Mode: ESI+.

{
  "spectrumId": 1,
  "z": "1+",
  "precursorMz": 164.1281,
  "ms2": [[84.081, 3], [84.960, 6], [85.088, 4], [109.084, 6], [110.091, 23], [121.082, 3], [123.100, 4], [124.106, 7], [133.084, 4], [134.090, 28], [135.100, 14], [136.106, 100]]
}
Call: Composition C7H18NO3+; not identified further. A better scan would help confirm this. Much of the strong signal is not assigned to this ion. RT 1.1 min.

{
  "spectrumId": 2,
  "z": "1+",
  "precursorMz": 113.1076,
  "ms2": [[55.055, 5, "C4H7+ (C2H6N2 lost)"], [56.050, 8, "C3H6N+ (C3H7N lost)"], [58.066, 9, "C3H8N+ (C3H5N lost)"], [60.056, 1], [68.050, 2, "C4H6N+ (C2H7N lost)"], [69.071, 5, "C5H9+ (CH4N2 lost)"], [70.066, 7, "C4H8N+ (C2H5N lost)"], [72.081, 1], [79.055, 2], [82.066, 3, "C5H8N+ (CH5N lost)"], [84.081, 1], [85.077, 36, "C4H9N2+ (C2H4 lost)"], [86.080, 1], [96.081, 4, "C6H10N+ (NH3 lost)"], [97.102, 1], [113.108, 100, "precursor"]]
}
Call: Likely formula C6H12N2 ([M+H]+, ion C6H13N2+). Confidence 0.87. RT 1.1 min.

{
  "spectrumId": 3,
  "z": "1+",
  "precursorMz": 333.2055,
  "ms2": [[71.050, 7, "C4H7O+"], [90.977, 3], [107.086, 27, "C8H11+"], [109.101, 9, "C8H13+"], [125.096, 17, "C8H13O+"], [153.091, 49, "C9H13O2+"], [154.094, 4], [193.122, 6, "C12H17O2+"], [205.123, 3], [207.101, 88, "C12H15O3+"], [208.105, 10], [215.128, 4, "C11H19O4+"], [225.112, 7, "C12H17O4+"], [233.153, 3], [257.153, 9, "C17H21O2+ (C3H8O2 lost)"], [263.164, 26, "C16H23O3+ (C4H6O lost)"], [264.168, 4], [275.164, 100, "C17H23O3+ (C3H6O lost)"], [276.167, 18], [315.195, 9, "C20H27O3+ (H2O lost)"], [315.231, 8], [316.235, 3], [333.201, 4]]
}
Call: Tentatively Cannabichromanon, CCCCCc1cc(O)c2c(c1)OC(C)(C)C(CCC(C)=O)C2=O or a related isomer (C20H28O4, [M+H]+). Class: Benzopyrans. Confidence 0.52. RT 1.1 min.
Possible structures for C20H28O4 [M+H]+ (probability): Cannabichromanon, CCCCCc1cc(O)c2c(c1)OC(C)(C)C(CCC(C)=O)C2=O, p=0.47; something else, p=0.53

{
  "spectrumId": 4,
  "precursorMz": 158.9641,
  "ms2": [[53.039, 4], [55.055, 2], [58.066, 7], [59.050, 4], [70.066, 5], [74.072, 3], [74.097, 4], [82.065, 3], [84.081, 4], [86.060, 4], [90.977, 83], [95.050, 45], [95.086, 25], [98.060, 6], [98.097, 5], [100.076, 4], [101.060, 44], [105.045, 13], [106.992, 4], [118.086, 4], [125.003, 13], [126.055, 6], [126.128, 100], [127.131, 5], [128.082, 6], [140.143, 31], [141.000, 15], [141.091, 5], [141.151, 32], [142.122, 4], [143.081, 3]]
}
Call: Unassigned. RT 1.1 min.

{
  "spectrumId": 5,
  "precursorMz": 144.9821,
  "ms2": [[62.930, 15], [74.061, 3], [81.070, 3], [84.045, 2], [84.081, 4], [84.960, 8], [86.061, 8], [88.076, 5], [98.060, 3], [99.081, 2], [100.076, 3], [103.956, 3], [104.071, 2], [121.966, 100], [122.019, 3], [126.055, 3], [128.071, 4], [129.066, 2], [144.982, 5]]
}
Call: Likely iron adduct ion: FeC3H7NO2+. Confidence 0.97. RT 1.2 min.

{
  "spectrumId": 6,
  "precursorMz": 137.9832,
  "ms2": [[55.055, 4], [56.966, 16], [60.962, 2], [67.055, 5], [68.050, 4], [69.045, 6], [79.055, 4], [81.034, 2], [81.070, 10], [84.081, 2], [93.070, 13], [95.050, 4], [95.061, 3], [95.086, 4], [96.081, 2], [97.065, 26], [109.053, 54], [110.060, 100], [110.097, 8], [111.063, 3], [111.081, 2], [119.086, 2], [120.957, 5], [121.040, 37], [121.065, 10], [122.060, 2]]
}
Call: Unassigned. RT 1.2 min.

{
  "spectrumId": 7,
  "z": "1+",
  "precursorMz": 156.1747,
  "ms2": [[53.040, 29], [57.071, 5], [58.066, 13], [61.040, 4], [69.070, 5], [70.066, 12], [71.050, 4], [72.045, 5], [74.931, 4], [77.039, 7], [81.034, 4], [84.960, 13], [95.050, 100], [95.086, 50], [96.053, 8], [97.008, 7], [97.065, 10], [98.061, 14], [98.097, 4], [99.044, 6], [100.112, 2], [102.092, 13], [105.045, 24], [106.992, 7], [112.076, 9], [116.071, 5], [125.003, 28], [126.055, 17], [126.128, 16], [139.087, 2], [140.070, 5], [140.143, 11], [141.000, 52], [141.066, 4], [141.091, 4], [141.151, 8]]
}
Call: Likely formula C10H18 ([M+NH4]+, ion C10H22N+). Much of the strong signal is not assigned to this ion. RT 1.2 min.

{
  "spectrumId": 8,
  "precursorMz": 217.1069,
  "ms2": [[53.040, 12, "C4H5+"], [55.055, 2], [57.071, 14, "C4H9+"], [72.081, 3], [77.039, 2], [83.050, 2], [89.060, 9, "C4H9O2+"], [95.050, 38, "C6H7O+"], [96.053, 5], [101.060, 7, "C5H9O2+"], [105.045, 11], [111.044, 29, "C6H7O2+"], [129.055, 10, "C6H9O3+ (C4H8O2 lost)"], [141.000, 2], [142.004, 7], [142.996, 100], [144.000, 9], [151.938, 2], [155.070, 41, "C8H11O3+ (C2H6O2 lost)"], [156.074, 2], [160.022, 43], [161.026, 4], [173.081, 35, "C8H13O4+ (C2H4O lost)"], [174.084, 2], [217.106, 24, "precursor"]]
}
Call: Best ion formula, uncertain: C10H17O5+. Confidence 0.52. RT 1.2 min.

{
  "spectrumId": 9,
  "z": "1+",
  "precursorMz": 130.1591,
  "ms2": [[53.003, 2], [57.071, 25, "C4H9+ (C4H11N lost)"], [58.066, 2, "C3H8N+ (C5H12 lost)"], [59.061, 1], [60.056, 7], [64.911, 1], [67.055, 1], [69.071, 2, "C5H9+ (C3H11N lost)"], [70.066, 6], [71.050, 2], [71.061, 3], [72.045, 7], [72.081, 2, "C4H10N+ (C4H10 lost)"], [73.065, 1], [74.097, 7, "C4H12N+ (C4H8 lost)"], [84.045, 8], [84.081, 2], [85.065, 1], [85.102, 35, "C6H13+ (C2H7N lost)"], [86.060, 6], [86.105, 1], [88.087, 2], [89.071, 2], [97.008, 6], [99.055, 2], [111.092, 1], [112.076, 2], [113.071, 2], [120.024, 1], [130.159, 100, "precursor"]]
}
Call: Best ion formula, uncertain: C8H20N+. A better scan would help confirm this. Confidence 0.85. RT 1.3 min.

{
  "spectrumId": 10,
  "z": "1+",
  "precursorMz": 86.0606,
  "ms2": [[56.050, 2, "C3H6N+ (CH2O lost)"], [68.025, 1], [68.050, 6, "C4H6N+ (H2O lost)"], [69.034, 6, "C4H5O+ (NH3 lost)"], [69.071, 4], [70.066, 1], [86.061, 100, "precursor"]]
}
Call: Likely formula C4H7NO ([M+H]+, ion C4H8NO+). Confidence 0.78. RT 1.3 min.

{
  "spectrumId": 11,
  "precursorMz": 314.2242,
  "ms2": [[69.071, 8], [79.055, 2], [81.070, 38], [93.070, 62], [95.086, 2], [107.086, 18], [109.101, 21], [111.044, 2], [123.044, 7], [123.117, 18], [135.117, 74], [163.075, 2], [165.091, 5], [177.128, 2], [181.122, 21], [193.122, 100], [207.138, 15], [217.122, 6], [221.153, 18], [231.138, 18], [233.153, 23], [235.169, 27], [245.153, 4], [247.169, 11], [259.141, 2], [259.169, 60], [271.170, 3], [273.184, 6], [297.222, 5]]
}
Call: Low-mass fragments fit 135.117 C10H15+, 123.117 C9H15+, 109.101 C8H13+, 107.086 C8H11+, 93.070 C7H9+. RT 1.3 min.

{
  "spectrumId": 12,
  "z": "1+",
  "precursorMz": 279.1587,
  "ms2": [[57.071, 14, "C4H9+"], [149.023, 100, "C8H5O3+"], [150.026, 9]]
}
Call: Tentatively Dibutyl phthalate, CCCCOC(=O)c1ccccc1C(=O)OCCCC or a related isomer (C16H22O4, [M+H]+). Class: Benzene and substituted derivatives. A better scan would help confirm this. Confidence 0.64. RT 1.3 min.
Possible structures for C16H22O4 [M+H]+ (probability): Dibutyl phthalate, CCCCOC(=O)c1ccccc1C(=O)OCCCC, p=0.64; Diisobutyl phthalate, CC(C)COC(=O)c1ccccc1C(=O)OCC(C)C, p=0.08; something else, p=0.28

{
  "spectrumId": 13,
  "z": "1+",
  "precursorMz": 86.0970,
  "ms2": [[56.050, 2, "C3H6N+ (C2H6 lost)"], [68.050, 3], [69.034, 4], [69.071, 7, "C5H9+ (NH3 lost)"], [70.066, 2, "C4H8N+ (CH4 lost)"], [86.097, 100, "precursor"]]
}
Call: Best ion formula, uncertain: C5H12N+. Confidence 0.74. RT 1.4 min.
Possible structures (probability): Piperidine, C1CCNCC1 as [M+H]+, p=0.14; methyl-methylidene-propan-2-ylazanium, C=[N+](C)C(C)C as [M]+, p=0.08; 2-methylbutan-1-imine, CCC(C)C=N as [M+H]+, p=0.03; something else, p=0.75

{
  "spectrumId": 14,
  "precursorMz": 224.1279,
  "ms2": [[56.050, 5, "C3H6N+"], [57.071, 3], [58.066, 37, "C3H8N+"], [60.082, 21, "C3H10N+"], [69.034, 2], [69.045, 2], [69.071, 2], [70.066, 3], [71.050, 2], [79.055, 11, "C6H7+"], [81.070, 4], [87.044, 2], [89.060, 3], [91.054, 3], [93.070, 33, "C7H9+"], [95.086, 2], [109.101, 3], [113.072, 2], [120.053, 3], [121.065, 29, "C8H9O+"], [128.951, 4], [138.091, 3], [139.088, 3], [146.962, 3], [149.023, 100], [150.027, 14], [164.071, 4], [165.054, 54, "C9H9O3+ (C3H9N lost)"], [166.058, 4], [166.085, 2], [170.928, 2], [177.054, 11], [182.127, 5], [206.081, 3], [207.185, 24], [224.127, 84, "precursor"]]
}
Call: Best ion formula, uncertain: C12H18NO3+. Confidence 0.55. RT 1.4 min.

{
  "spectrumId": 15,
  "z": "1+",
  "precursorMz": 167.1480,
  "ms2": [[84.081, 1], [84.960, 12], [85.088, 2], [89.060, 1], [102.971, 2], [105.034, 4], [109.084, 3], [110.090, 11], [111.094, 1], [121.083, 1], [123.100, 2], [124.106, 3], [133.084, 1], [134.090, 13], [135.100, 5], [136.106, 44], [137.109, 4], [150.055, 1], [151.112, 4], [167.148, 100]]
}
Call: Precursor loses CH5N to 136.106. RT 1.4 min.

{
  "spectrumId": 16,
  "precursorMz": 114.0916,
  "ms2": [[55.019, 6, "C3H3O+ (C3H9N lost)"], [55.055, 7, "C4H7+ (C2H5NO lost)"], [57.034, 1, "C3H5O+ (C3H7N lost)"], [58.066, 1, "C3H8N+ (C3H4O lost)"], [59.050, 1, "C3H7O+ (C3H5N lost)"], [60.056, 1], [67.055, 1, "C5H7+ (CH5NO lost)"], [68.050, 3, "C4H6N+ (C2H6O lost)"], [69.034, 1, "C4H5O+ (C2H7N lost)"], [69.071, 9, "C5H9+ (CH3NO lost)"], [70.066, 2, "C4H8N+ (C2H4O lost)"], [71.030, 1], [71.050, 1, "C4H7O+ (C2H5N lost)"], [72.045, 1, "C3H6NO+ (C3H6 lost)"], [72.082, 4, "C4H10N+ (C2H2O lost)"], [72.938, 2], [74.061, 2, "C3H8NO+ (C3H4 lost)"], [79.055, 5, "C6H7+ (H2O + NH3 lost)"], [80.035, 1], [83.086, 1], [85.029, 2], [85.077, 4], [86.061, 7, "C4H8NO+ (C2H4 lost)"], [87.045, 5], [96.081, 4, "C6H10N+ (H2O lost)"], [97.029, 1], [97.065, 2, "C6H9O+ (NH3 lost)"], [97.076, 1], [97.102, 3], [98.097, 1], [114.092, 100, "precursor"]]
}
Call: Likely formula C6H11NO ([M+H]+, ion C6H12NO+). Confidence 0.85. RT 1.4 min.
Possible structures for C6H11NO [M+H]+ (probability): Caprolactam, OC1=NCCCCC1, p=0.18; something else, p=0.82

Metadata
Source given for the study: Water
Material: drinking water passive sampler extract
Method: in-house method, reversed-phase LC-HRMS
Tags: Network
Accession: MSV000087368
